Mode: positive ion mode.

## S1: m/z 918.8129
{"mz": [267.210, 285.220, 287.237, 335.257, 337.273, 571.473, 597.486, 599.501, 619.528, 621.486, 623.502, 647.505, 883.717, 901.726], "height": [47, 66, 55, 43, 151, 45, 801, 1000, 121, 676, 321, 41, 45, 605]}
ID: Best ion formula, uncertain: C57H108NO7+. Eluted at 585 s.

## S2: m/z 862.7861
{"mz": [88.113, 549.487, 551.504, 575.502, 577.516, 589.481, 603.533, 845.721, 862.775], "height": [349, 99, 19, 289, 133, 22, 38, 39, 1000], "ann": ["", "C35H65O4+", "C35H67O4+", "C37H67O4+", "C37H69O4+", "", "C39H71O4+", "", ""]}
ID: Composition C54H104NO6+; not identified further. Likely class: Glycerolipids. Estimated probability 0.98. Eluted at 590 s.

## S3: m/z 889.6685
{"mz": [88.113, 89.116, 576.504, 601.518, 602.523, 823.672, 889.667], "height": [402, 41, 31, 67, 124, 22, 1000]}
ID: Best ion formula, uncertain: C55H94KO6+. Another ion of the same compound would help confirm this. Eluted at 590 s.

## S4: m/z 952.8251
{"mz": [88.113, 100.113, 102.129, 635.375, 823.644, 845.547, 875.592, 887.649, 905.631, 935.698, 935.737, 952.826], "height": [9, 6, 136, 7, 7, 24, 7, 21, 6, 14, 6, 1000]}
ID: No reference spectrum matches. Formula: undetermined. Fragments with one fitting formula: 102.129 C6H16N+, 88.113 C5H14N+. Eluted at 591 s.

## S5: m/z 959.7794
{"mz": [59.062, 874.693, 899.663, 900.672, 901.706, 915.709, 959.779], "height": [43, 407, 274, 32, 39, 18, 1000], "ann": ["", "C56H92NO6+ (C5H11N lost)", "", "", "C57H93N2O6+ (C4H10 lost)", "", "precursor"]}
ID: Best ion formula, uncertain: C61H103N2O6+. Another ion of the same compound would help confirm this. Estimated probability 0.81. Eluted at 591 s.

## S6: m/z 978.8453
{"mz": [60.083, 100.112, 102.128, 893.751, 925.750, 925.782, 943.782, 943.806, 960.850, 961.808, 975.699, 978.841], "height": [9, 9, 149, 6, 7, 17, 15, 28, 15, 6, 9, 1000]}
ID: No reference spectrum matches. Formula: undetermined. Mass differences fit H2O + NH3 to 943.806. Fragments with one fitting formula: 102.128 C6H16N+, 100.112 C6H14N+. Eluted at 593 s.

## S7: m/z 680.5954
{"mz": [295.226, 369.352, 495.265, 551.330, 607.393, 663.451, 663.572, 680.601], "height": [56, 1000, 60, 84, 104, 401, 291, 193], "ann": ["C18H31O3+", "C27H45+", "", "", "", "", "C45H75O3+ (NH3 lost)", "precursor"]}
ID: [M+NH4]+ of C45H74O3; a weak lead is CCCc1oc(CCCCCCCCC(=O)OC2CCC3(C)C(=CCC4C3CCC3(C)C(C(C)CCCC(C)C)CCC43)C2)c(C)c1C or something close to it. Likely class: Steroids and steroid derivatives. Estimated probability 0.52. Eluted at 599 s.

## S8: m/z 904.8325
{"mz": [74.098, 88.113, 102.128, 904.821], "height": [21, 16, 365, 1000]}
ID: Best ion formula, uncertain: C57H110NO6+. Estimated probability 0.86. Eluted at 607 s.

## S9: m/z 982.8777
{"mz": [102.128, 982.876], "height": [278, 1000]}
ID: Best ion formula, uncertain: C63H116NO6+. A better scan would help confirm this. Estimated probability 0.80. Eluted at 616 s.

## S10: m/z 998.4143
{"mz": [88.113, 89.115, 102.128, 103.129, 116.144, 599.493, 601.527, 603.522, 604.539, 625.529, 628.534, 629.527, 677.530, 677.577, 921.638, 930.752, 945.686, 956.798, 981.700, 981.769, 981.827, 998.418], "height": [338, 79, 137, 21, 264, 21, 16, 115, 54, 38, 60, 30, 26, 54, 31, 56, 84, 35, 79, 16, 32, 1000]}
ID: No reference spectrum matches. Formula: undetermined. Fragments with one fitting formula: 116.144 C7H18N+, 102.128 C6H16N+. Eluted at 627 s.

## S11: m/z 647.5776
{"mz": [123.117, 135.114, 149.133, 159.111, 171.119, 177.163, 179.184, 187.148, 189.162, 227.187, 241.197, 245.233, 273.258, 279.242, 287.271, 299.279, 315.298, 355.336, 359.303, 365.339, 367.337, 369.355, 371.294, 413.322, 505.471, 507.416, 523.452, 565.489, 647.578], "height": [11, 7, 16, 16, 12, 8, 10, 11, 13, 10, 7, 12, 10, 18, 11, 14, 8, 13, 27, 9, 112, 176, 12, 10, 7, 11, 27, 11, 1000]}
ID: Best ion formula, uncertain: C45H75O2+. A better scan would help confirm this. Eluted at 630 s.

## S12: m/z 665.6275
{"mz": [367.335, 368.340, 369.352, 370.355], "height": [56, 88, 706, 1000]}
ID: Best ion formula, uncertain: C46H81O2+. A better scan would help confirm this. Eluted at 630 s.

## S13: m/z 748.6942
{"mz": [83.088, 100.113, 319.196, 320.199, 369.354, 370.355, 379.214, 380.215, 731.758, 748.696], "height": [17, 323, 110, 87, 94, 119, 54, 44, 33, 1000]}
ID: Best ion formula, uncertain: C51H90NO2+. Eluted at 641 s.

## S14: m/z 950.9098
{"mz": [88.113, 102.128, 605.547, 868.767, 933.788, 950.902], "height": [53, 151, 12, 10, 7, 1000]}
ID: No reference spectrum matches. Formula: undetermined. Fragments with one fitting formula: 102.128 C6H16N+, 88.113 C5H14N+. Eluted at 655 s.

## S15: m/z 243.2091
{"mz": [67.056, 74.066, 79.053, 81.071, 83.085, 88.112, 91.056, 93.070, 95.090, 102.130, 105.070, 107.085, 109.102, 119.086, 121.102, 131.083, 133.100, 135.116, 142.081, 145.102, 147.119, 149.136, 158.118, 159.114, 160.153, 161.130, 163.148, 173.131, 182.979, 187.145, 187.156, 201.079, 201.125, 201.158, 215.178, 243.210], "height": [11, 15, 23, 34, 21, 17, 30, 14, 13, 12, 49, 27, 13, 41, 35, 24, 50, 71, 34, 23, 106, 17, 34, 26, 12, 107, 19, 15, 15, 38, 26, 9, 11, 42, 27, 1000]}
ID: Best ion formula, uncertain: C18H27+. A better scan would help confirm this. Eluted at 655 s.

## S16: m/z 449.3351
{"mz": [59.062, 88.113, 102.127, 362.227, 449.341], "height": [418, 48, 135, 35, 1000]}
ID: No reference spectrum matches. Formula: undetermined. Fragments with one fitting formula: 102.127 C6H16N+, 88.113 C5H14N+. Eluted at 664 s.

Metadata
Species: Homo sapiens
This injection: material: plasma; clinical group: scleroderma with PAH; treatment: peak exercise; method: reversed-phase LC-MS, positive mode, QTOF
Project: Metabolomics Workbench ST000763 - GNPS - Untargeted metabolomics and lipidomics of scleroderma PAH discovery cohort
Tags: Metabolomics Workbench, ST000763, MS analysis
